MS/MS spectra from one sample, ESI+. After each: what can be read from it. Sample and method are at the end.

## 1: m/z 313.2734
53.9270 → 4.1
55.0548 → 5.4 "C4H7+"
57.0339 → 11.3 "C3H5O+"
57.0705 → 60.2 "C4H9+"
67.0547 → 6.8 "C5H7+"
69.0703 → 9.3 "C5H9+"
71.0860 → 44.0 "C5H11+"
81.0702 → 7.8 "C6H9+"
83.0858 → 10.1 "C6H11+"
85.1014 → 28.1 "C6H13+"
95.0857 → 23.9 "C7H11+"
97.1014 → 10.8 "C7H13+"
104.1067 → 7.3
109.1018 → 12.0 "C8H13+"
152.1381 → 6.7
175.0569 → 6.2
181.9300 → 6.9
191.9722 → 6.1
199.9411 → 6.3
209.9500 → 5.5
214.8745 → 7.3
227.9360 → 40.8
257.2483 → 6.4 "C16H33O2+ (loss of C3H4O)"
308.9001 → 12.6
313.2738 → 100.0 "precursor"
Call: Probably MG 16:0, C19H38O4, as [M+H-H2O]+. Estimated probability 0.80. RT 7.1 min.

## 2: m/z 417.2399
67.0546 → 17.8 "C5H7+"
69.0702 → 4.9 "C5H9+"
79.0543 → 3.4
81.0701 → 33.0 "C6H9+"
83.0855 → 5.1 "C6H11+"
93.0700 → 5.8 "C7H9+"
95.0857 → 34.5 "C7H11+"
98.9844 → 34.4 "H4O4P+"
107.0861 → 4.4 "C8H11+"
109.1015 → 25.7 "C8H13+"
121.1014 → 16.2 "C9H13+"
123.1169 → 15.3 "C9H15+"
133.1010 → 4.2 "C10H13+"
135.1169 → 5.5 "C10H15+"
137.1327 → 6.3 "C10H17+"
149.1329 → 5.1 "C11H17+"
151.1482 → 12.2 "C11H19+"
155.0106 → 100.0 "C3H8O5P+"
161.1324 → 7.1 "C12H17+"
163.1480 → 4.9 "C12H19+"
175.1487 → 3.4
245.2263 → 20.4 "C18H29+"
263.2366 → 49.4 "C18H31O+"
Call: Tentative composition C21H38O6P+. Estimated probability 0.64. RT 7.0 min.
Candidates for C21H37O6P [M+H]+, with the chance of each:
- CPA(18:2(9Z,12Z)/0:0), CCCCCC=CCC=CCCCCCCCC(=O)OCC1COP(=O)(O)O1: 0.43
- other: 0.57

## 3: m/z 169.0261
57.0340 → 6.7 "C3H5O+"
113.0000 → 100.0 "CH6O4P+ (loss of C3H4O)"
117.9596 → 21.7
118.9677 → 9.9
119.9573 → 4.7
135.9704 → 7.7
169.0261 → 17.8 "precursor"
Call: Likely formula C4H9O5P ([M+H]+, ion C4H10O5P+). A better scan would help confirm this. Estimated probability 0.84. RT 7.3 min.
Candidates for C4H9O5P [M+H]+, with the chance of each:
- methyl oxiran-2-ylmethyl hydrogen phosphate, COP(=O)(O)OCC1CO1: 0.12
- COP1(=O)OCC(O)CO1: 0.03
- other: 0.85

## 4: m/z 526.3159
57.0705 → 17.9 "C4H9+"
60.0448 → 9.0 "C2H6NO+"
71.0860 → 15.8 "C5H11+"
81.0701 → 7.2 "C6H9+"
83.0859 → 5.1 "C6H11+"
85.1014 → 12.8 "C6H13+"
86.0967 → 9.2 "C5H12N+"
88.0395 → 71.5 "C3H6NO2+"
95.0855 → 10.9 "C7H11+"
97.1013 → 7.0 "C7H13+"
98.9842 → 15.9 "H4O4P+"
104.1072 → 49.2 "C5H14NO+"
105.1103 → 8.7
106.0500 → 44.1 "C3H8NO3+"
109.1015 → 8.8 "C8H13+"
125.0000 → 4.4 "C2H6O4P+"
155.0106 → 41.4 "C3H8O5P+"
173.0216 → 5.8 "C3H10O6P+"
184.0736 → 52.9 "C5H15NO4P+"
185.0776 → 12.0
341.3056 → 100.0 "C21H41O3+"
342.3095 → 11.4
354.3000 → 10.4 "C21H40NO3+"
421.2710 → 8.9 "C21H42O6P+"
Call: Tentatively the lipid LPS 18:0 (C24H48NO9P, [M+H]+). Estimated probability 0.92. RT 7.2 min.

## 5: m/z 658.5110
87.0443 → 7.3 "C4H7O2+"
89.0599 → 100.0 "C4H9O2+"
133.0862 → 59.5 "C6H13O3+"
177.1125 → 17.0 "C8H17O4+"
459.2816 → 7.3 "C20H43O11+"
Call: Likely formula C33H68O11 ([M+NH4]+, ion C33H72NO11+). Class: Organooxygen compounds. Estimated probability 0.78. RT 7.3 min.
Candidates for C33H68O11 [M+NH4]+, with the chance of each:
- C13-Alcohol-10-ethoxylate, CCCCCCCCCCCCCOCCOCCOCCOCCOCCOCCOCCOCCOCCOCCO: 0.23
- CCCCCCCCCCCC(C)OCCOCCOCCOCCOCCOCCOCCOCCOCCOCCO: 0.20
- CC(C)CCCCCCCCCCOCCOCCOCCOCCOCCOCCOCCOCCOCCOCCO: 0.05
- other: 0.52

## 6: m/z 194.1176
58.0657 → 20.0 "C3H8N+"
89.0598 → 7.7
135.0443 → 68.2 "C8H7O2+ (loss of C3H9N)"
188.9250 → 5.5
194.1178 → 100.0 "precursor"
Call: Tentatively (4-carboxyphenyl)methyl-trimethylazanium, C[N+](C)(C)Cc1ccc(C(=O)O)cc1 (C11H16NO2, [M]+). Estimated probability 0.56. RT 7.0 min.
Candidates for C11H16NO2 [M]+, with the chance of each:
- (4-carboxyphenyl)methyl-trimethylazanium, C[N+](C)(C)Cc1ccc(C(=O)O)cc1: 0.56
- (3-carboxyphenyl)methyl-trimethylazanium, C[N+](C)(C)Cc1cccc(C(=O)O)c1: 0.06
- other: 0.38

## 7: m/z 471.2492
63.9284 → 5.4
65.8986 → 5.5
67.0545 → 5.9 "C5H7+"
95.0857 → 8.8 "C7H11+"
134.9820 → 58.0 "CH5NaO4P+"
194.9410 → 6.1
309.2850 → 6.2
356.9661 → 6.3
418.7870 → 6.0
433.7839 → 6.3
471.2497 → 100.0 "precursor"
Call: Likely formula C22H41O7P ([M+Na]+, ion C22H41NaO7P+). A better scan would help confirm this. Estimated probability 0.80. RT 7.2 min.
Candidates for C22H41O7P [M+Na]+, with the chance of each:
- CCCCCC=CCC=CCCCCCCCC(=O)OCC(O)COP(=O)(O)OC: 0.33
- CCCCCC=CCC=CCCCCCCCC(=O)OC(CO)COP(=O)(O)OC (in silico): 0.04
- other: 0.63

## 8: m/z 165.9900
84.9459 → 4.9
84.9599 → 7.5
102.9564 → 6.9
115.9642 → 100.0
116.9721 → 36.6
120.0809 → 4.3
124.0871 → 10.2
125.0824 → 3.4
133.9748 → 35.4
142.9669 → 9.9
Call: Likely inorganic or metal-containing ion. Estimated probability 0.80. RT 7.3 min.

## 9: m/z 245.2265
51.9224 → 4.8
55.0549 → 5.9 "C4H7+"
57.0705 → 6.6 "C4H9+"
67.0546 → 13.7 "C5H7+"
69.0704 → 13.7 "C5H9+"
73.0657 → 5.4
81.0702 → 23.5 "C6H9+"
91.0544 → 21.6 "C7H7+"
93.0700 → 24.7 "C7H9+"
95.0856 → 10.8 "C7H11+"
105.0702 → 9.6 "C8H9+"
116.8550 → 5.8
119.0856 → 13.4 "C9H11+"
121.1014 → 12.5 "C9H13+"
133.1015 → 36.2 "C10H13+"
135.1170 → 8.0 "C10H15+"
147.1171 → 34.5 "C11H15+ (loss of C7H14)"
149.1325 → 6.0 "C11H17+ (loss of C7H12)"
161.1326 → 30.0 "C12H17+ (loss of C6H12)"
163.1486 → 7.7 "C12H19+ (loss of C6H10)"
175.1481 → 12.7 "C13H19+ (loss of C5H10)"
186.9679 → 37.3
204.9789 → 9.9
240.9390 → 6.7
245.2269 → 100.0 "precursor"
Call: Ion formula C18H29+; adduct and structure open. Estimated probability 1.00. RT 7.1 min.
Candidates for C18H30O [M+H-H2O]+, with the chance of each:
- octadeca-7,9,12,15-tetraen-6-ol, CCC=CCC=CCC=CC=CC(O)CCCCC: 0.44
- octadeca-3,6,10,12-tetraen-9-ol, CCC=CCC=CCC(O)C=CC=CCCCCC: 0.06
- octadeca-4,6,9,12-tetraen-3-ol, CCCCCC=CCC=CCC=CC=CC(O)CC: 0.04
- other: 0.46

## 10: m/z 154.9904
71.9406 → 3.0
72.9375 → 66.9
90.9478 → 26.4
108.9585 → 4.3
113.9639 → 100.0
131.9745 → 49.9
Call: Likely inorganic or metal-containing ion. Estimated probability 0.80. RT 7.1 min.

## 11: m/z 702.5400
87.0441 → 9.1 "C4H7O2+"
89.0599 → 100.0 "C4H9O2+"
133.0862 → 56.1 "C6H13O3+"
177.1123 → 16.1 "C8H17O4+"
184.0735 → 27.0 "C9H12O4+•"
Call: [M+NH4]+ of C35H72O12; a weak lead is CCCCCCCCCCCCCOCCOCCOCCOCCOCCOCCOCCOCCOCCOCCOCCO or something close to it. Estimated probability 0.52. RT 7.3 min.
Candidates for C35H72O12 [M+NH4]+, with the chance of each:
- CCCCCCCCCCCCCOCCOCCOCCOCCOCCOCCOCCOCCOCCOCCOCCO: 0.52
- other: 0.48

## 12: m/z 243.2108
71.0858 → 6.1 "C5H11+"
81.0702 → 8.6 "C6H9+"
85.1012 → 5.7 "C6H13+"
95.0860 → 5.1 "C7H11+"
105.0699 → 5.2 "C8H9+"
109.1010 → 5.8 "C8H13+"
113.1234 → 4.5
115.9642 → 10.1
116.9723 → 18.4
117.0704 → 6.7 "C9H9+"
119.0860 → 5.8 "C9H11+"
131.0859 → 27.0 "C10H11+"
133.1017 → 7.8 "C10H13+"
145.1018 → 23.7 "C11H13+ (loss of C7H14)"
159.1168 → 17.3 "C12H15+ (loss of C6H12)"
161.1326 → 20.7 "C12H17+ (loss of C6H10)"
173.1330 → 24.5 "C13H17+ (loss of C5H10)"
186.9683 → 5.9
187.1488 → 9.9 "C14H19+ (loss of C4H8)"
187.9377 → 7.1
200.9467 → 5.5
201.1643 → 10.0 "C15H21+ (loss of C3H6)"
204.9402 → 5.7
210.8844 → 10.0
228.8948 → 14.7
233.9002 → 39.5
238.8797 → 28.5
243.2108 → 100.0 "precursor"
Call: Tentative composition C18H27+. May be an in-source fragment. Estimated probability 0.69. RT 7.3 min.

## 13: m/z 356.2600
55.0548 → 9.2 "C4H7+"
55.8953 → 5.6
56.0499 → 5.3 "C3H6N+"
57.0703 → 6.9 "C4H9+"
67.0547 → 31.8 "C5H7+"
69.0702 → 29.6 "C5H9+"
71.0858 → 8.6 "C5H11+"
74.1058 → 7.7
76.0219 → 12.3 "C2H6NS+"
77.0128 → 6.8
79.0545 → 7.2 "C6H7+"
81.0700 → 47.8 "C6H9+"
83.0858 → 28.8 "C6H11+"
87.0267 → 10.4 "C4H7S+"
93.0700 → 10.0 "C7H9+"
95.0857 → 54.6 "C7H11+"
97.1013 → 15.5 "C7H13+"
99.0261 → 7.1 "C5H7S+"
107.0857 → 6.3 "C8H11+"
109.1014 → 31.7 "C8H13+"
113.0425 → 7.1 "C6H9S+"
121.1011 → 9.4 "C9H13+"
133.1011 → 7.0 "C10H13+"
252.2688 → 15.3 "C17H34N+"
302.9851 → 6.9
356.2627 → 100.0 "precursor"
Call: Tentative composition C20H38NO2S+. Estimated probability 0.67. RT 7.0 min.
Candidates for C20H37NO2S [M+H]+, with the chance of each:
- CCCCCCCCC=CCCCCCCC1NC(C(=O)O)CS1 (in silico): 0.20
- other: 0.80

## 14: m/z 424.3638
89.0599 → 100.0
133.0861 → 69.3
151.0959 → 4.2 "C6H15O4+"
177.1130 → 5.6
195.1244 → 3.8
202.9017 → 3.6
218.8762 → 4.2
239.1494 → 58.8 "C10H23O6+"
261.1843 → 3.8
264.8782 → 3.5
275.8224 → 3.8
369.0480 → 4.3
Call: Likely Laureth-5, CCCCCCCCCCCCOCCOCCOCCOCCOCCO or a close isomer (C22H46O6, [M+NH4]+). Estimated probability 0.77. RT 7.0 min.
Candidates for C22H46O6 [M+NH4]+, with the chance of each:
- Laureth-5, CCCCCCCCCCCCOCCOCCOCCOCCOCCO: 0.48
- CCCCCCCCCCC(C)OCCOCCOCCOCCOCCO: 0.17
- CCCCCCCCCC(CC)OCCOCCOCCOCCOCCO: 0.09
- CCCCCCCC(CCCC)OCCOCCOCCOCCOCCO: 0.04
- other: 0.22

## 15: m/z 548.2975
57.0704 → 4.5 "C4H9+"
86.0966 → 18.4 "C5H12N+"
87.1001 → 4.2
104.1071 → 100.0 "C5H14NO+"
105.1105 → 24.0
120.9664 → 9.1
146.9821 → 14.0 "C2H5NaO4P+"
184.0737 → 5.7
207.9984 → 12.8 "C3H8NNaO6P+"
341.3054 → 15.0 "C21H41O3+"
342.3098 → 6.5
443.2516 → 7.5
461.2649 → 19.3
488.2837 → 26.2
489.2874 → 7.6
548.2943 → 5.2 "precursor"
Call: Tentatively the lipid LPS 18:0 (C24H48NO9P, [M+Na]+). Estimated probability 0.64. RT 7.0 min.

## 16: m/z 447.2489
57.0704 → 9.1 "C4H9+"
71.0860 → 7.6 "C5H11+"
81.0701 → 2.8 "C6H9+"
95.0857 → 8.3 "C7H11+"
97.1017 → 2.0 "C7H13+"
134.9819 → 50.3 "CH5NaO4P+"
137.0791 → 1.7
155.0111 → 3.4
183.0414 → 2.8
184.0737 → 2.0
205.2293 → 1.7
209.0184 → 11.7 "C4H11NaO6P+"
313.2737 → 38.5 "C19H37O3+"
353.2664 → 3.5 "C19H38NaO4+ (loss of CH3O3P)"
401.4300 → 2.0
415.2207 → 2.2 "C19H37NaO6P+ (loss of CH4O)"
429.2344 → 2.6
447.2492 → 100.0 "precursor"
Call: [M+Na]+ of C20H41O7P; a weak lead is CCCCCCCCCCCCCCCC(=O)OCC(O)COP(=O)(O)OC or something close to it. Estimated probability 0.57. RT 7.1 min.
Candidates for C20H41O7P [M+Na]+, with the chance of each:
- CCCCCCCCCCCCCCCC(=O)OCC(O)COP(=O)(O)OC: 0.57
- CCCCCCCCCCCCCCCC(=O)OC(CO)COP(=O)(O)OC (in silico): 0.05
- other: 0.38

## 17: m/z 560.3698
57.9677 → 4.1
86.0967 → 19.5 "C5H12N+"
104.1071 → 100.0 "C5H14NO+"
146.9819 → 24.0 "C2H5NaO4P+"
501.2978 → 32.1 "C24H47NaO7P+ (loss of C3H9N)"
Call: Probably LPC 19:0, C27H56NO7P, as [M+Na]+. Estimated probability 0.89. RT 7.2 min.

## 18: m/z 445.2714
95.0857 → 3.6
98.9844 → 41.4 "C2H4KO2+"
155.0107 → 77.2 "C5H8KO3+"
183.0421 → 100.0 "C7H12KO3+"
263.2379 → 3.2
Call: Tentative composition C25H42KO4+. This ion alone may not settle the call. Estimated probability 0.58. RT 7.0 min.

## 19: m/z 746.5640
59.0494 → 4.0 "C3H7O+"
78.9316 → 3.4
87.0444 → 8.6 "C4H7O2+"
89.0599 → 100.0 "C4H9O2+"
103.1286 → 4.0
133.0860 → 50.4 "C6H13O3+"
154.1368 → 4.7
177.1127 → 16.7 "C8H17O4+"
184.0727 → 7.8
505.4129 → 5.1
Call: Likely formula C37H76O13 ([M+NH4]+, ion C37H80NO13+). Estimated probability 0.88. RT 7.3 min.
Candidates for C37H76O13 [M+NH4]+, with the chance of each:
- CCCCCCCCCCCCCOCCOCCOCCOCCOCCOCCOCCOCCOCCOCCOCCOCCO: 0.46
- CC(C)CCCCCCCCCCOCCOCCOCCOCCOCCOCCOCCOCCOCCOCCOCCOCCO: 0.04
- other: 0.50

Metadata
Organism or sample type: Mus musculus
MS platform: Q Exactive
Sample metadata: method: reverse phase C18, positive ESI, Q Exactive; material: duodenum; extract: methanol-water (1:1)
Dataset: ABX 3D Mouse Plates 1-16
